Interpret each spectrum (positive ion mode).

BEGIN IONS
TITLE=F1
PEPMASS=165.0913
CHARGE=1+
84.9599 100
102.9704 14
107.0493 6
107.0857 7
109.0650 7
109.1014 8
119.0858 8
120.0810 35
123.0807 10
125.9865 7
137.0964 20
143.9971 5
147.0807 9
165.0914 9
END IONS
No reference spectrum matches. Formula: undetermined. Mass differences fit CO to 137.0964, C2H2O to 123.0807. Low-mass fragments fit 137.0964 C9H13O+, 123.0807 C8H11O+, 120.0810 C8H10N+, 119.0858 C9H11+, 109.1014 C8H13+, 109.0650 C7H9O+, 107.0857 C8H11+, 107.0493 C7H7O+. RT = 1.7 min

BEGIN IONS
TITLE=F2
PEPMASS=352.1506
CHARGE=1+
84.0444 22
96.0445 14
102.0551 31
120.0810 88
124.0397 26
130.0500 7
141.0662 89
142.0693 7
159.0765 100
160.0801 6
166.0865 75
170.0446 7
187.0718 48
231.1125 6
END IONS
Tentatively Gly-Glu-Phe, NCC(=O)NC(CCC(=O)O)C(=O)NC(Cc1ccccc1)C(=O)O or a related isomer (C16H21N3O6, [M+H]+). Likely class: Carboxylic acids and derivatives. RT = 1.7 min.
Possible structures for C16H21N3O6 [M+H]+ (probability): Gly-Glu-Phe, NCC(=O)NC(CCC(=O)O)C(=O)NC(Cc1ccccc1)C(=O)O 0.68 | Glu-Gly-Phe, NC(CCC(=O)O)C(=O)NCC(=O)NC(Cc1ccccc1)C(=O)O 0.04 | none of these 0.28
Assigned peaks: 84.0444 C4H6NO+ | 96.0445 C5H6NO+ | 102.0551 C4H8NO2+ | 120.0810 C8H10N+ | 124.0397 C6H6NO2+ | 130.0500 C5H8NO3+ | 141.0662 C6H9N2O2+ | 159.0765 C6H11N2O3+ | 166.0865 C9H12NO2+ | 170.0446 C7H8NO4+ | 187.0718 C7H11N2O4+ | 231.1125 C13H15N2O2+

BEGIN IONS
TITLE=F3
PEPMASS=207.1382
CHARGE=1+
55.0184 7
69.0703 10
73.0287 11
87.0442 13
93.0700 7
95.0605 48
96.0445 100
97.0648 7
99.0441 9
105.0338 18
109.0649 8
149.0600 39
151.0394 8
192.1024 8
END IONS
Tentative composition C13H19O2+. A better scan would help confirm this. Some main peaks are unassigned, so the spectrum may be mixed. RT = 1.7 min

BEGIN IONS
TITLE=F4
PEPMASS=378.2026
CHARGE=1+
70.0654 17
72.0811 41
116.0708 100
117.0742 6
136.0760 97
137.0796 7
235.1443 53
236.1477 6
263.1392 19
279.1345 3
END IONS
Tentatively Tyr-Val-Pro, CC(C)C(NC(=O)C(N)Cc1ccc(O)cc1)C(=O)N1CCCC1C(=O)O or a related isomer (C19H27N3O5, [M+H]+). Likely class: Carboxylic acids and derivatives. RT = 1.7 min.
Possible structures for C19H27N3O5 [M+H]+ (probability): Val-Tyr-Pro, CC(C)C(N)C(=O)NC(Cc1ccc(O)cc1)C(=O)N1CCCC1C(=O)O 0.27 | Tyr-Val-Pro, CC(C)C(NC(=O)C(N)Cc1ccc(O)cc1)C(=O)N1CCCC1C(=O)O 0.20 | none of these 0.53
Assigned peaks: 70.0654 C4H8N+ | 72.0811 C4H10N+ | 116.0708 C5H10NO2+ | 136.0760 C8H10NO+ | 235.1443 C13H19N2O2+ | 263.1392 C14H19N2O3+

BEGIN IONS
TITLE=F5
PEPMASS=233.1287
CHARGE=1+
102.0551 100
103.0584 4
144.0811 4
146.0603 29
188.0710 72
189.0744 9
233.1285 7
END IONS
Likely 2-(dimethylamino)-3-(1H-indol-3-yl)propanoic acid, CN(C)C(Cc1c[nH]c2ccccc12)C(=O)O (C13H16N2O2, [M+H]+). RT = 1.7 min.
Possible structures for C13H16N2O2 [M+H]+ (probability): 2-(dimethylamino)-3-(1H-indol-3-yl)propanoic acid, CN(C)C(Cc1c[nH]c2ccccc12)C(=O)O 0.71 | none of these 0.29
Assigned peaks: 102.0551 C4H8NO2+ | 144.0811 C10H10N+ | 146.0603 C9H8NO+ | 188.0710 C11H10NO2+ | 233.1285 precursor

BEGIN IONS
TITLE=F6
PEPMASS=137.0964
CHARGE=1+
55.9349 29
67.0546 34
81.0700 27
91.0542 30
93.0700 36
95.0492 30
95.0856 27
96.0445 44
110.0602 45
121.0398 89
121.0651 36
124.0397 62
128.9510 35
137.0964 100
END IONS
Tentative composition C9H13O+. May be an in-source fragment. RT = 1.7 min

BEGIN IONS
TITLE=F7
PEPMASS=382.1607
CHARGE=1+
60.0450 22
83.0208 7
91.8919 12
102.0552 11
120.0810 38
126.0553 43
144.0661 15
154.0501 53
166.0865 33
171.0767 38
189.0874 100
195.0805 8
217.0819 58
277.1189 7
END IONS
[M+H]+ of C17H23N3O7; probably Ser-Glu-Phe, NC(CO)C(=O)NC(CCC(=O)O)C(=O)NC(Cc1ccccc1)C(=O)O or a near isomer. RT = 1.7 min.
Possible structures for C17H23N3O7 [M+H]+ (probability): Ser-Glu-Phe, NC(CO)C(=O)NC(CCC(=O)O)C(=O)NC(Cc1ccccc1)C(=O)O 0.73 | none of these 0.27
Assigned peaks: 60.0450 C2H6NO+ | 102.0552 C4H8NO2+ | 120.0810 C8H10N+ | 126.0553 C6H8NO2+ | 144.0661 C6H10NO3+ | 154.0501 C7H8NO3+ | 166.0865 C9H12NO2+ | 171.0767 C7H11N2O3+ | 189.0874 C7H13N2O4+ | 195.0805 C14H11O+ | 217.0819 C8H13N2O5+ | 277.1189 C14H17N2O4+

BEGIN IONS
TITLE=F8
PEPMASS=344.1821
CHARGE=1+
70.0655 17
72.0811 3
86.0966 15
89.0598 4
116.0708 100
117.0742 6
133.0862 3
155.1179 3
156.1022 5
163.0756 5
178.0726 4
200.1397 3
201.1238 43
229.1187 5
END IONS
Tentatively Asp-Ile-Pro, CCC(C)C(NC(=O)C(N)CC(=O)O)C(=O)N1CCCC1C(=O)O or a related isomer (C15H25N3O6, [M+H]+). RT = 1.7 min.
Possible structures for C15H25N3O6 [M+H]+ (probability): Asp-Ile-Pro, CCC(C)C(NC(=O)C(N)CC(=O)O)C(=O)N1CCCC1C(=O)O 0.56 | Asp-Leu-Pro, CC(C)CC(NC(=O)C(N)CC(=O)O)C(=O)N1CCCC1C(=O)O 0.05 | none of these 0.39
Assigned peaks: 70.0655 C4H8N+ | 86.0966 C5H12N+ | 116.0708 C5H10NO2+ | 156.1022 C8H14NO2+ | 163.0756 C10H11O2+ | 201.1238 C9H17N2O3+ | 229.1187 C10H17N2O4+

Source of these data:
Organism or sample type: Homo sapiens
Mass spectrometer: Q Exactive
Study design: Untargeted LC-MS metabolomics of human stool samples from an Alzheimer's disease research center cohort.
This injection: material: stool
Project: U19 Stanford ADRC Samples
Accession: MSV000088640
